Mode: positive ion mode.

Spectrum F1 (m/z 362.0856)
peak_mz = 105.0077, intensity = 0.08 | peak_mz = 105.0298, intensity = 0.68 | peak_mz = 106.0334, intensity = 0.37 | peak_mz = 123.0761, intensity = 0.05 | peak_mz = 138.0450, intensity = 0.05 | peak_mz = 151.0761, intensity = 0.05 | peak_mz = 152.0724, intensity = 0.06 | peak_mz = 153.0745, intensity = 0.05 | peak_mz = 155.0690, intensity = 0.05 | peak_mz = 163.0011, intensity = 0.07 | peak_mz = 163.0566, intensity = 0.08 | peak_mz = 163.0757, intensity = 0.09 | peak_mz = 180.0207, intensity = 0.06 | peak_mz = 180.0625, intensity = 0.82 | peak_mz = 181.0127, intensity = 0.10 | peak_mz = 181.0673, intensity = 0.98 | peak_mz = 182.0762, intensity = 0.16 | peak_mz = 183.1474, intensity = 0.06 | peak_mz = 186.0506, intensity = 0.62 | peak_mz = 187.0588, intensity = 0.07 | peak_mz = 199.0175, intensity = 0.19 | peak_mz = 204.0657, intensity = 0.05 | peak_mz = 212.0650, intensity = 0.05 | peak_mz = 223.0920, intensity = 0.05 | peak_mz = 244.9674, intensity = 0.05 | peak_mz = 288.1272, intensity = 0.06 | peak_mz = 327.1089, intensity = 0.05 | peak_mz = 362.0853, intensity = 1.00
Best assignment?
Tentative composition C15H17NNaO8+. This ion alone may not settle the call. (p = 0.78). Eluted at 2.0 min.
Peak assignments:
- 105.0298 C5H6NaO+
- 123.0761 C6H12NaO+
- 151.0761 C9H11O2+
- 153.0745 C5H13O5+
- 155.0690 C8H11O3+
- 163.0757 C10H11O2+
- 180.0625 C7H11NNaO3+
- 181.0127 C8H5O5+
- 182.0762 C7H13NNaO3+
- 186.0506 C9H9NNaO2+
- 204.0657 C11H10NO3+
- 362.0853 precursor

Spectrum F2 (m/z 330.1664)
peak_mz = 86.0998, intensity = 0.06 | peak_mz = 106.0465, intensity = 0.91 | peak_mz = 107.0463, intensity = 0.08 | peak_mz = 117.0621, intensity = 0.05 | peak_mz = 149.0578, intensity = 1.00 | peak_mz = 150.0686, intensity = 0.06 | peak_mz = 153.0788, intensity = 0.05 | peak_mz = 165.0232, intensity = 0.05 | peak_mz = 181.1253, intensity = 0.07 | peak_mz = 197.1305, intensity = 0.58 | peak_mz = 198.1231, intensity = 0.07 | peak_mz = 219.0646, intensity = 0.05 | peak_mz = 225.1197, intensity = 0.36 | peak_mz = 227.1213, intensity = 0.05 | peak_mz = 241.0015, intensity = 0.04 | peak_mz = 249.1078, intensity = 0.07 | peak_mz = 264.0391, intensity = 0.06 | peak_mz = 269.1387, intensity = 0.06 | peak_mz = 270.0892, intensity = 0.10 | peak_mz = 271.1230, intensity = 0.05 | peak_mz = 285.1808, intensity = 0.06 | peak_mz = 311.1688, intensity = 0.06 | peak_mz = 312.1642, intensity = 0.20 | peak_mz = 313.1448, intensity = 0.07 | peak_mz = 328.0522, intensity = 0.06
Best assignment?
Tentative composition C14H24N3O6+. This ion alone may not settle the call. Much of the strong signal is not assigned to this ion. Eluted at 2.1 min.

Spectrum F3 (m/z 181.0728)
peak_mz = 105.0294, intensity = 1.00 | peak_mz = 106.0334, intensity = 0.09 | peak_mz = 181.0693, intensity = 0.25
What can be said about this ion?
Tentative composition C7H9N4O2+. This scan alone may not settle the call. Much of the strong signal is not assigned to this ion. Eluted at 2.1 min.

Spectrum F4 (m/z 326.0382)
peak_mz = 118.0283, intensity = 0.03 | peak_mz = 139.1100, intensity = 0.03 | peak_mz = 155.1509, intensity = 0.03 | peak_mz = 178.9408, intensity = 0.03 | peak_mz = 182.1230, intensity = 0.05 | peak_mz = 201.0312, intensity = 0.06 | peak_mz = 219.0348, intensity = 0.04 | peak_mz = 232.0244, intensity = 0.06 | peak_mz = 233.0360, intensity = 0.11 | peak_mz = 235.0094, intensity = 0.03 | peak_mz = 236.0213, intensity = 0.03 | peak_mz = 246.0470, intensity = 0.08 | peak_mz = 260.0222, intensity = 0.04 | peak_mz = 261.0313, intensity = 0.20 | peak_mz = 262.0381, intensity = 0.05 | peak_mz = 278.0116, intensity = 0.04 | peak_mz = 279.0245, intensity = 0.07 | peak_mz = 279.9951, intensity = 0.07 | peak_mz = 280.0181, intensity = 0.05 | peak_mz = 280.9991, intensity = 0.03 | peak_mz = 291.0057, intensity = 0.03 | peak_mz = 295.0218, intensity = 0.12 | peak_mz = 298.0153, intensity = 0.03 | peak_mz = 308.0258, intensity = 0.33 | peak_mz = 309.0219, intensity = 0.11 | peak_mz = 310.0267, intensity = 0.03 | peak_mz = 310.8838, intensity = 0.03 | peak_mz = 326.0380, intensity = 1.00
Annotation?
Likely Urothion, CSc1c(C(O)CO)sc2nc3nc(N)[nH]c(=O)c3nc12 (C11H11N5O3S2, [M+H]+). (p = 0.74). Eluted at 2.1 min.
Peak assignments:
- 118.0283 C7H4NO+
- 201.0312 C7H9N2O3S+
- 235.0094 C9H7N4S2+ loss of C2H5NO3
- 236.0213 C8H6N5O2S+ loss of C3H6OS
- 260.0222 C10H6N5O2S+ loss of CH6OS
- 262.0381 C10H8N5O2S+ loss of CH4OS
- 279.9951 C9H6N5O2S2+ loss of C2H6O
- 308.0258 C11H10N5O2S2+ loss of H2O
- 326.0380 precursor
Ranked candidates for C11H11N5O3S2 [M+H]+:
- Urothion, CSc1c(C(O)CO)sc2nc3nc(N)[nH]c(=O)c3nc12, p=74%
- none of these, p=26%

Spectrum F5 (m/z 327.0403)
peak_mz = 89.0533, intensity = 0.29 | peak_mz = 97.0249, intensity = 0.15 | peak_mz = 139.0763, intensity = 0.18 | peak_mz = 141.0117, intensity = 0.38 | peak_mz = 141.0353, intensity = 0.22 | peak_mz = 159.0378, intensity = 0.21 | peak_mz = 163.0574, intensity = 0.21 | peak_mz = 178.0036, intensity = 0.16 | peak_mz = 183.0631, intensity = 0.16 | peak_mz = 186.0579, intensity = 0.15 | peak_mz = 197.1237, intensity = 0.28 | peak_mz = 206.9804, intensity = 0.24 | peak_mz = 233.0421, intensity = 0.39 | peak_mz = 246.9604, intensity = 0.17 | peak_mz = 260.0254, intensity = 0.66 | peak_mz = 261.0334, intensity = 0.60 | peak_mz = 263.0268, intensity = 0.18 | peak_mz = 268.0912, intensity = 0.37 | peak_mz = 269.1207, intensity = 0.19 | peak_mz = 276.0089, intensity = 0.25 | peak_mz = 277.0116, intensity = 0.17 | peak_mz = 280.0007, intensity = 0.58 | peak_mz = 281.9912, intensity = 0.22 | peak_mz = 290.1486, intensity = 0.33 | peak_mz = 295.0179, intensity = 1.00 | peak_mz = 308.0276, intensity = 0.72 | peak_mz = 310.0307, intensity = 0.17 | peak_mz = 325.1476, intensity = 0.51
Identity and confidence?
Tentative composition C11H12N5O3S2+. The selected precursor is its M+1 isotope peak. Eluted at 2.1 min.

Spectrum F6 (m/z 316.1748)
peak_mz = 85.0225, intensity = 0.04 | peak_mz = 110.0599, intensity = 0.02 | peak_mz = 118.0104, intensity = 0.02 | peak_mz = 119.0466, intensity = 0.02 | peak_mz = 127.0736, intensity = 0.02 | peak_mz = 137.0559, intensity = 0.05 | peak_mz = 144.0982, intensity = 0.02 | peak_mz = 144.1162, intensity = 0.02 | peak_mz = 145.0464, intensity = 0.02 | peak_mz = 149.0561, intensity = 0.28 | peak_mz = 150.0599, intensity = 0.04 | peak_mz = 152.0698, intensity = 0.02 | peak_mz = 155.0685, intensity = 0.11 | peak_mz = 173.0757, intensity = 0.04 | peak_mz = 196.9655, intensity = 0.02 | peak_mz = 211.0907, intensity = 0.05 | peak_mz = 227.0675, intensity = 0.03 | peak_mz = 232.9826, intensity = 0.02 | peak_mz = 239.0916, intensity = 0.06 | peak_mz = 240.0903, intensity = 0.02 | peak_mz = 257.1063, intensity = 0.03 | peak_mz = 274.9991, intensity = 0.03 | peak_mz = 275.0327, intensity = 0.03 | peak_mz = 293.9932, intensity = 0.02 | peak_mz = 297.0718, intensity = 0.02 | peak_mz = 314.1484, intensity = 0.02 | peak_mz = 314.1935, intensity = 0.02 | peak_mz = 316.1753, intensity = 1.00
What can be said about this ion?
Tentative composition C15H26NO6+. This scan alone may not settle the call. Eluted at 2.1 min.

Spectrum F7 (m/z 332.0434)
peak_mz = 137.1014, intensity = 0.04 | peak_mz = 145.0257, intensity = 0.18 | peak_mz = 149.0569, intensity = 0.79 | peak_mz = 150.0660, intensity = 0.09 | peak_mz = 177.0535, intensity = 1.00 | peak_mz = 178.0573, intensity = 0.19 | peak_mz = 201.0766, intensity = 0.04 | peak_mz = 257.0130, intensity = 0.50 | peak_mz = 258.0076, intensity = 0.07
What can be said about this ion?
Tentative composition C12H14NO8S+. (p = 0.81). Eluted at 2.1 min.
Peak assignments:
- 177.0535 C10H9O3+
- 201.0766 C9H13O5+
- 257.0130 C10H9O6S+ loss of C2H5NO2
- 258.0076 C9H8NO6S+ loss of C3H6O2

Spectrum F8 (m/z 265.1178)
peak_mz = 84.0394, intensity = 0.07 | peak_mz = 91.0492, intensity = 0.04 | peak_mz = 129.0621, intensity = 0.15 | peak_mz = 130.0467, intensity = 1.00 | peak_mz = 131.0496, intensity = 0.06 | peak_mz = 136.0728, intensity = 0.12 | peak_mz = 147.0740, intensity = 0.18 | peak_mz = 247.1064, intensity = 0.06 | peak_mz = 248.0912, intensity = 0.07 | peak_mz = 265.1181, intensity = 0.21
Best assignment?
Ion formula C13H17N2O4+; adduct and structure open. Much of the strong signal is not assigned to this ion. Eluted at 2.2 min.

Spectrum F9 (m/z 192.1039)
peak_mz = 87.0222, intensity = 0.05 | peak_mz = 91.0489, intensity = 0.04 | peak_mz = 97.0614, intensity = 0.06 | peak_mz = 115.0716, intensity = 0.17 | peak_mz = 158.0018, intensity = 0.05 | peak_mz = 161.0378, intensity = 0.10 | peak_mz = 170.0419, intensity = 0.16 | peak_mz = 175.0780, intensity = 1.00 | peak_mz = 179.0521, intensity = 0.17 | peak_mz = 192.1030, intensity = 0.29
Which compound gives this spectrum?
Tentative composition C8H18NO2S+. (p = 0.72). Eluted at 2.2 min.
Peak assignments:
- 175.0780 C8H15O2S+ loss of NH3
- 192.1030 precursor

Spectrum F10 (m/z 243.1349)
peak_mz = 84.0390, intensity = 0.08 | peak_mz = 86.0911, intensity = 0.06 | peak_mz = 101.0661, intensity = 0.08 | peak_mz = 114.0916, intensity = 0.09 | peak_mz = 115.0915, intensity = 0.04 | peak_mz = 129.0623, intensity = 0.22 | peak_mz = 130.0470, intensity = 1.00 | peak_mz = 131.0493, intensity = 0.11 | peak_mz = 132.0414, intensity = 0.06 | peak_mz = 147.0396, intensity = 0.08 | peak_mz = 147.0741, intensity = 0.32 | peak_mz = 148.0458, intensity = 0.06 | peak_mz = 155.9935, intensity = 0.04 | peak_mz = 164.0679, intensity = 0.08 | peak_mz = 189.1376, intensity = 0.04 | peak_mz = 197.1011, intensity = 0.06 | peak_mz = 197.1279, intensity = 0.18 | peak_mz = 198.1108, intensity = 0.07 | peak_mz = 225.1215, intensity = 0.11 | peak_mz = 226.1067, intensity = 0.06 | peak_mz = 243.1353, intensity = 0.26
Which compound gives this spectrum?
Ion C11H19N2O4+, likely [M+H]+ of C11H18N2O4; structure open. Much of the strong signal is not assigned to this ion. Eluted at 2.2 min.

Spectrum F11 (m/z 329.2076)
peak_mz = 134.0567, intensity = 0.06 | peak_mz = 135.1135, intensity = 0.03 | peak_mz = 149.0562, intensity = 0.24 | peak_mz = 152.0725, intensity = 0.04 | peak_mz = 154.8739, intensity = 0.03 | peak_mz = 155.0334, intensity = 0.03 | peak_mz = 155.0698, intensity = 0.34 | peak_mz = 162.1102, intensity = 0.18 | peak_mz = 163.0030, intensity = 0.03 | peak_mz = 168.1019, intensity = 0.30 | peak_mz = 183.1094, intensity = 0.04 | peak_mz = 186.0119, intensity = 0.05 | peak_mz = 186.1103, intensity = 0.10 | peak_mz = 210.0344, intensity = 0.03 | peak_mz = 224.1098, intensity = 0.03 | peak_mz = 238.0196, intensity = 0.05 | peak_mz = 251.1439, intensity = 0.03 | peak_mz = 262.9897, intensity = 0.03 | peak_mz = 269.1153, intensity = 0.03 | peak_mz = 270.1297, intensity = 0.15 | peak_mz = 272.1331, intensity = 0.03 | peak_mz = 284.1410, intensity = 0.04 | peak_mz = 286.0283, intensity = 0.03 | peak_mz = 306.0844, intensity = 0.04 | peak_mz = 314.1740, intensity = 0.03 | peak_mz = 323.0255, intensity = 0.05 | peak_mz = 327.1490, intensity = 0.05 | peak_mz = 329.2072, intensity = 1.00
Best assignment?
Tentative composition C16H29N2O5+. This scan alone may not settle the call. (p = 0.76). Eluted at 2.3 min.
Peak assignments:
- 135.1135 C5H15N2O2+
- 149.0562 C4H9N2O4+
- 155.0334 C7H7O4+
- 155.0698 C8H11O3+
- 162.1102 C7H16NO3+
- 168.1019 C9H14NO2+
- 186.1103 C9H16NO3+
- 270.1297 C13H20NO5+ loss of C3H9N
- 329.2072 precursor
Ranked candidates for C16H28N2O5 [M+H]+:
- C[N+](C)(C)CC(CC(=O)[O-])OC(=O)CCC(=O)N1CCCCC1 (in silico), p=10%
- none of these, p=90%

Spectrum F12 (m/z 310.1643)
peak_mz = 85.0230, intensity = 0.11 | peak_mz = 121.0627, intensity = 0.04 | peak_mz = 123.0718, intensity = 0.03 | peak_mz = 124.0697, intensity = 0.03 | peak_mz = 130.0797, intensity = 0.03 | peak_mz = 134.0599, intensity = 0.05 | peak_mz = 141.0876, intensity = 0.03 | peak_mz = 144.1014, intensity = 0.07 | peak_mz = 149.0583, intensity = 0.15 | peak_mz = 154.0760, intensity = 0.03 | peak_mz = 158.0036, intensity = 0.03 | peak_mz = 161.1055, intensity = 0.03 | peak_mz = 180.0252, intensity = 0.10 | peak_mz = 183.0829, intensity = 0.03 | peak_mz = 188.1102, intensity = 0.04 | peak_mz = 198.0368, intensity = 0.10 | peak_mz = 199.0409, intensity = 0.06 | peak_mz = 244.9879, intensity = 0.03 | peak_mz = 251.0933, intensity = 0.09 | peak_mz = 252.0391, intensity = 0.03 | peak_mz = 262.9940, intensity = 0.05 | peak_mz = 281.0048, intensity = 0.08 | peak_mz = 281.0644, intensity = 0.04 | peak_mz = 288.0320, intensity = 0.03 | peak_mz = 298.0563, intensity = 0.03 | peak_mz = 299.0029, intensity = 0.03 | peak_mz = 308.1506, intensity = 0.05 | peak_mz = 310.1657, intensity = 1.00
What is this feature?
Tentative composition C16H24NO5+. This scan alone may not settle the call. Eluted at 2.3 min.

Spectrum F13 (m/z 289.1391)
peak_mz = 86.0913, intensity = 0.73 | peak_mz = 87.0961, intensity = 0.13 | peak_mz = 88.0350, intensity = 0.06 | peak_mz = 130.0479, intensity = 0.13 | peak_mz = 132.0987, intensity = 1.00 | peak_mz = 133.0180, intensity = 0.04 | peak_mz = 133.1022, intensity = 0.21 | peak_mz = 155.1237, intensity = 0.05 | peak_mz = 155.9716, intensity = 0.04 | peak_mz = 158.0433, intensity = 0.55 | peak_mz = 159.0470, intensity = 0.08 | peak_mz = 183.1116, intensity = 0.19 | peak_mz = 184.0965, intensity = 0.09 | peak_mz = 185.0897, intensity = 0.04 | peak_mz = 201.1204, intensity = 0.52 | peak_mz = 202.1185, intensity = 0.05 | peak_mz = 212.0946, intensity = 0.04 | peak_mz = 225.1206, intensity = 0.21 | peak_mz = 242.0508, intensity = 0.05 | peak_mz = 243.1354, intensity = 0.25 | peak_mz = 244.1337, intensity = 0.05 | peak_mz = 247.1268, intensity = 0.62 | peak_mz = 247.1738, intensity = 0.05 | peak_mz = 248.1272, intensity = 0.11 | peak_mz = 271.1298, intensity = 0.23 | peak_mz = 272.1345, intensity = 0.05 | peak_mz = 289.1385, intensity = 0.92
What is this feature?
Ion C12H21N2O6+, likely [M+H]+ of C12H20N2O6; structure open. (p = 0.92). Eluted at 2.3 min.
Peak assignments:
- 130.0479 C5H8NO3+
- 158.0433 C6H8NO4+
- 183.1116 C9H15N2O2+
- 184.0965 C9H14NO3+
- 185.0897 C8H13N2O3+
- 201.1204 C9H17N2O3+ loss of C3H4O3
- 225.1206 C11H17N2O3+ loss of CH2O2 + H2O
- 243.1354 C11H19N2O4+ loss of CH2O2
- 247.1268 C10H19N2O5+ loss of C2H2O
- 271.1298 C12H19N2O5+ loss of H2O
- 289.1385 precursor

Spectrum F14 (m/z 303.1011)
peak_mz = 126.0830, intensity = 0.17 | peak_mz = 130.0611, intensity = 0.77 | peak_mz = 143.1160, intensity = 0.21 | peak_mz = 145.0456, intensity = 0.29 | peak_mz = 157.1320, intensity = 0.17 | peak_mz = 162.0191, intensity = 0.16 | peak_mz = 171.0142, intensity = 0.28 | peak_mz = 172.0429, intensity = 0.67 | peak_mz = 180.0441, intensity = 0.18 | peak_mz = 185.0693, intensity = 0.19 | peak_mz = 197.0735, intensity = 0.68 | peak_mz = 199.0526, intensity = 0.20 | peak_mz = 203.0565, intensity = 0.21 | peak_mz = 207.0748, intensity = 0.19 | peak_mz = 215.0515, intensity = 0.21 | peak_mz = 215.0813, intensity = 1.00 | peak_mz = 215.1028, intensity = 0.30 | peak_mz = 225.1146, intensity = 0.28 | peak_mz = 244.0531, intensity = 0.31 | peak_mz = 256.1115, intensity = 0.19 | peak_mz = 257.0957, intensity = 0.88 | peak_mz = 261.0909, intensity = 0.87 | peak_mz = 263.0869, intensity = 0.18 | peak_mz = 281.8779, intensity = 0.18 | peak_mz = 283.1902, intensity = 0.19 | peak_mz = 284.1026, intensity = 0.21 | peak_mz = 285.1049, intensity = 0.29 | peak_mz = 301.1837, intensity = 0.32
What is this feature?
Ion C12H19N2O5S+, likely [M+H]+ of C12H18N2O5S; structure open. This scan alone may not settle the call. (p = 0.75). Eluted at 2.3 min.
Peak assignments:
- 143.1160 C7H15N2O+
- 157.1320 C8H17N2O+
- 172.0429 C7H10NO2S+
- 185.0693 C11H9N2O+
- 197.0735 C9H13N2OS+
- 199.0526 C8H11N2O2S+
- 207.0748 C10H11N2O3+ loss of C2H8O2S
- 215.0813 C12H11N2O2+ loss of H8O3S
- 215.1028 C9H15N2O4+ loss of C3H4OS
- 257.0957 C11H17N2O3S+ loss of CH2O2
- 261.0909 C10H17N2O4S+ loss of C2H2O

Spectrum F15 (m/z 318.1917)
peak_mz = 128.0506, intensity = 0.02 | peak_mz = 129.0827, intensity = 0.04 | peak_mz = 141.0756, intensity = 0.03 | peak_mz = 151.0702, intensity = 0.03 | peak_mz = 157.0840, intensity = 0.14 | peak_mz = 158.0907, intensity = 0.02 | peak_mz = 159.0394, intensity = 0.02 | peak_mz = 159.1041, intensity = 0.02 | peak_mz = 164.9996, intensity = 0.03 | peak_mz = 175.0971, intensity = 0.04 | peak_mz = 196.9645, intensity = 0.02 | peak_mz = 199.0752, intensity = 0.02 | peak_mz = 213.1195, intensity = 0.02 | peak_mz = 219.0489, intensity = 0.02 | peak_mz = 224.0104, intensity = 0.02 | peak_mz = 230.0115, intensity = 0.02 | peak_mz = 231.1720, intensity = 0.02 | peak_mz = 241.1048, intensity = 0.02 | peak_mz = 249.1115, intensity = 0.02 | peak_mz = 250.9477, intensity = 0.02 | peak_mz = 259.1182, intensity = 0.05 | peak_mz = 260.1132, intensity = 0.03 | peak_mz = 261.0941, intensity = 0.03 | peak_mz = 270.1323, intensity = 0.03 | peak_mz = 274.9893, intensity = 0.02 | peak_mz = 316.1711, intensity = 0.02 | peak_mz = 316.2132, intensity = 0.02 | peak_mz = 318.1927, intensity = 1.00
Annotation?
Tentative composition C15H28NO6+. This scan alone may not settle the call. Eluted at 2.3 min.

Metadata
Organism or sample type: Homo sapiens
Acquired on: maXis
Clinical group: healthy
Material: urine
Study: DrugMetabolism
